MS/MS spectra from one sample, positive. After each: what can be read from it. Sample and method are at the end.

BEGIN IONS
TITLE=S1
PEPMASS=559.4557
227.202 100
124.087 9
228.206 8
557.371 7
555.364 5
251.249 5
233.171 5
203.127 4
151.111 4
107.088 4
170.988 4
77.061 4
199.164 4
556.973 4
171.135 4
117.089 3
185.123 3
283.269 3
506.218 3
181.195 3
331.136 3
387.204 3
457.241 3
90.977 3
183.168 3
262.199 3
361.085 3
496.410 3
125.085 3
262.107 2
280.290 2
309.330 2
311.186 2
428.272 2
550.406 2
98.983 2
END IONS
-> The ion is C32H63O7+. A better scan would help confirm this. Elutes at 9.2 min.

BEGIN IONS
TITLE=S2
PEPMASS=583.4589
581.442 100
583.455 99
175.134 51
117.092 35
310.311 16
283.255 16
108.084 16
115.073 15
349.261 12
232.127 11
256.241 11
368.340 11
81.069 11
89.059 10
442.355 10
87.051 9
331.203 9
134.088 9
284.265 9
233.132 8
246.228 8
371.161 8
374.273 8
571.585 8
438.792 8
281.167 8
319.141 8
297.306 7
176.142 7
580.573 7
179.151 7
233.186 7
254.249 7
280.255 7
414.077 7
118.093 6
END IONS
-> Fragments with one fitting formula: 89.059 C4H9O2+, 81.069 C6H9+. Elutes at 9.1 min.

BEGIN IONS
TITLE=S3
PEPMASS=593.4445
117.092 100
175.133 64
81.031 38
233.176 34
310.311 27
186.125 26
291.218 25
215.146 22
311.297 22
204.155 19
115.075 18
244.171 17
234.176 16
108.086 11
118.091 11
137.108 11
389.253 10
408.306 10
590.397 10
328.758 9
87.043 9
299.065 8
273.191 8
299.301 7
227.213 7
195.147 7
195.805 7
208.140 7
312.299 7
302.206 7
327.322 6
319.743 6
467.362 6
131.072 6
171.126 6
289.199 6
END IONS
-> Fragments with one fitting formula: 137.108 C8H13N2+, 117.092 C6H13O2+, 87.043 C4H7O2+. Elutes at 9.1 min.

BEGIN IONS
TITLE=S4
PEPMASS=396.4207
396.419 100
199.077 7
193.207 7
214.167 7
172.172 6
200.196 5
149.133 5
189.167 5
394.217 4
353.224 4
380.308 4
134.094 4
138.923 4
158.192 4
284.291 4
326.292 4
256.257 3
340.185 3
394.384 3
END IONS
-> Best ion formula, uncertain: C26H54NO+. A better scan would help confirm this. Elutes at 9.4 min.

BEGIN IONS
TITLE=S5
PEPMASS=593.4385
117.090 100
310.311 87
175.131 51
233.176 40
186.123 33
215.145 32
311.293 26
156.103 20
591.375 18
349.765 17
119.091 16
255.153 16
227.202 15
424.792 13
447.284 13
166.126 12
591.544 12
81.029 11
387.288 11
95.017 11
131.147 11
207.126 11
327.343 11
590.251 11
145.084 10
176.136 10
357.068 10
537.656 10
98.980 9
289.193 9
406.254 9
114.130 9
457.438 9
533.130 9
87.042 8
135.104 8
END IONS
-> Best ion formula, uncertain: C30H61N2O9+. A better scan would help confirm this. Elutes at 9.1 min.

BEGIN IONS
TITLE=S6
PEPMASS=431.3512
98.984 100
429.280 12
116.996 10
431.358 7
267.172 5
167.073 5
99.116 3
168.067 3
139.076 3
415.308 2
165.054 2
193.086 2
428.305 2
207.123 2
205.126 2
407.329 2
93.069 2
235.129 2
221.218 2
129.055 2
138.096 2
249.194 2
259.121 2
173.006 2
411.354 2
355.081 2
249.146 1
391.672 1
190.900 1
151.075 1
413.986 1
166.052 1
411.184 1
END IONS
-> Best ion formula, uncertain: C28H47O3+. A better scan would help confirm this. Much of the strong signal is not assigned to this ion. Elutes at 9.1 min.

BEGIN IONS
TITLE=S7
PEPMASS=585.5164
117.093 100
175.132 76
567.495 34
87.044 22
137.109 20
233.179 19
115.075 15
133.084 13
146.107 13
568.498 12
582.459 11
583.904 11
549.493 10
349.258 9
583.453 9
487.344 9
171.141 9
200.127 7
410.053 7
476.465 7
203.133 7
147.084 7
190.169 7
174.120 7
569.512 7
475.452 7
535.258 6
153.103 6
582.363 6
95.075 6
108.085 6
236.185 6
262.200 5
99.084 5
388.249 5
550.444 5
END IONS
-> Fragments with one fitting formula: 153.103 C8H13N2O+, 115.075 C6H11O2+, 87.044 C4H7O2+. Elutes at 9.2 min.

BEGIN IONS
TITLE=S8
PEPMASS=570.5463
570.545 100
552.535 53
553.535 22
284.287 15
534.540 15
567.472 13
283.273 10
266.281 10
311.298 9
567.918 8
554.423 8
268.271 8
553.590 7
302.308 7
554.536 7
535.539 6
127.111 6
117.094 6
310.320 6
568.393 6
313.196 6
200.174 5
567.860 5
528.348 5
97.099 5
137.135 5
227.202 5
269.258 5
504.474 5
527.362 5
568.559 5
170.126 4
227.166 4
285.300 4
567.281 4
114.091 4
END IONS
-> A weak lead: Cer 35:0;O3, C35H71NO4, [M+H]+. Elutes at 9.6 min.

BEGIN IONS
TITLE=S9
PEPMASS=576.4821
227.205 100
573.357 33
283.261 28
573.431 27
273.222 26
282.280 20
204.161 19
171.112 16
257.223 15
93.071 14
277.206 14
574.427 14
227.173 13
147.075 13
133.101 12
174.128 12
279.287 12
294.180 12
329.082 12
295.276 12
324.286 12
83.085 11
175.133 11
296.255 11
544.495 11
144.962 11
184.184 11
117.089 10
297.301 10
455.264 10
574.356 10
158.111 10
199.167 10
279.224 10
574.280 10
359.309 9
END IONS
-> Best ion formula, uncertain: C32H66NO7+. A better scan would help confirm this. Elutes at 9.2 min.

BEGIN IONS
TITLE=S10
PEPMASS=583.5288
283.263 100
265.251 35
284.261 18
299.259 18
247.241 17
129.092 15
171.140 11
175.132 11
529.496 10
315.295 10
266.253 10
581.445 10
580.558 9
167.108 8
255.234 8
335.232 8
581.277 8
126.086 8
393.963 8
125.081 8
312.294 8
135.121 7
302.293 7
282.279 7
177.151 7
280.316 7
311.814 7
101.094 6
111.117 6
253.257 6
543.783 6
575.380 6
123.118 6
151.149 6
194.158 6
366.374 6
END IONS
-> Best ion formula, uncertain: C36H71O5+. Elutes at 9.5 min.
Assigned peaks: 111.117: C8H15+ | 175.132: C9H19O3+ | 247.241: C18H31+ | 265.251: C18H33O+ | 283.263: C18H35O2+ | 299.259: C18H35O3+ | 529.496: C36H65O2+ (3 H2O lost)

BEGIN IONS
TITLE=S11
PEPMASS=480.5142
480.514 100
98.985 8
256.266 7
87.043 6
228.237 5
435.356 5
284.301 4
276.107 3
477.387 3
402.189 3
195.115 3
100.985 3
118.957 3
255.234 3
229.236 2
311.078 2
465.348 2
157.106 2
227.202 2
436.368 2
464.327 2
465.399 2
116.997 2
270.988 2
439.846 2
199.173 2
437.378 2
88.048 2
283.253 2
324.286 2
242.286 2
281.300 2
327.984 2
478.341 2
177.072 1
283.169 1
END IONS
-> Best ion formula, uncertain: C32H66NO+. A better scan would help confirm this. Elutes at 9.4 min.

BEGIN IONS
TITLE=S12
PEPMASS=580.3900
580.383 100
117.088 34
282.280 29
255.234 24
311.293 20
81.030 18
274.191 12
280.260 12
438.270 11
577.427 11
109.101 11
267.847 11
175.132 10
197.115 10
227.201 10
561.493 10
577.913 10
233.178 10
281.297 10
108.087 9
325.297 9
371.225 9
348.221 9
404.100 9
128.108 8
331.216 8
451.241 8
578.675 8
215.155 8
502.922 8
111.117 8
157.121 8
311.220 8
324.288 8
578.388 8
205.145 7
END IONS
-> Fragments with one fitting formula: 128.108 C7H14NO+, 111.117 C8H15+, 109.101 C8H13+. Elutes at 9.0 min.

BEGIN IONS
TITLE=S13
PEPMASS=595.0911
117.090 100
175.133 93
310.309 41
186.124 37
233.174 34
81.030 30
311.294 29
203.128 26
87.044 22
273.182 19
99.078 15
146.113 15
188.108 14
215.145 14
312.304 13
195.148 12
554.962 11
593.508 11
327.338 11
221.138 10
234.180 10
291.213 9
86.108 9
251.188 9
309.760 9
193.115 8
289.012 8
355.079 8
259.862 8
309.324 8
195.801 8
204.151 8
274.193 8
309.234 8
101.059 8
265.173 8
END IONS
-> Fragments with one fitting formula: 87.044 C4H7O2+. Elutes at 9.1 min.

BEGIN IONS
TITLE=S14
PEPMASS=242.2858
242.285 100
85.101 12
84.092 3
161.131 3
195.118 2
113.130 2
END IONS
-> The ion is C16H36N+. A better scan would help confirm this. Elutes at 9.4 min.
Assigned peaks: 85.101: C6H13+ (C10H23N lost) | 242.285: C16H36N+ precursor

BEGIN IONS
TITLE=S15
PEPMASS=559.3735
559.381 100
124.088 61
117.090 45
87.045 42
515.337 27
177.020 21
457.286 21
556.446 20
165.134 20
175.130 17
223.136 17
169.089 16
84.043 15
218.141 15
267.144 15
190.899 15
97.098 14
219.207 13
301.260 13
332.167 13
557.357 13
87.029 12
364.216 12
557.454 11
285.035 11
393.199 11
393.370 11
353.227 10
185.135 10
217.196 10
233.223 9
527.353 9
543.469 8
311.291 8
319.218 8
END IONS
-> Fragments with one fitting formula: 87.045 C4H7O2+, 84.043 C4H6NO+. Elutes at 9.1 min.

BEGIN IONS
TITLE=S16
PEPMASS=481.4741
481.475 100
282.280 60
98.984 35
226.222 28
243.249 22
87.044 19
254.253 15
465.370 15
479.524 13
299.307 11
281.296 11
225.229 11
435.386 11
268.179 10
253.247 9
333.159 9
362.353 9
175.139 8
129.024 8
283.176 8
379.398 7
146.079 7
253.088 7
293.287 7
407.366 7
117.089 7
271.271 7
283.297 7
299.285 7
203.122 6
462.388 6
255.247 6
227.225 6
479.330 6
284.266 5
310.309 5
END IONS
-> Best ion formula, uncertain: C30H61N2O2+. A better scan would help confirm this. Elutes at 9.0 min.

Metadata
Species: Homo sapiens
MS platform: maXis impact HD
Preparation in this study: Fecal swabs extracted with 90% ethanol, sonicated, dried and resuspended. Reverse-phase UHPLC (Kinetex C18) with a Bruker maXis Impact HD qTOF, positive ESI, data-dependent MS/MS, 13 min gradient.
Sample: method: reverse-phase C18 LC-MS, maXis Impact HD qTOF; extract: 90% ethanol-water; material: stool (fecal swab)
Title: American Gut Phase 1 - Metabolomics
Keywords: human, stool, fecal, metabolome
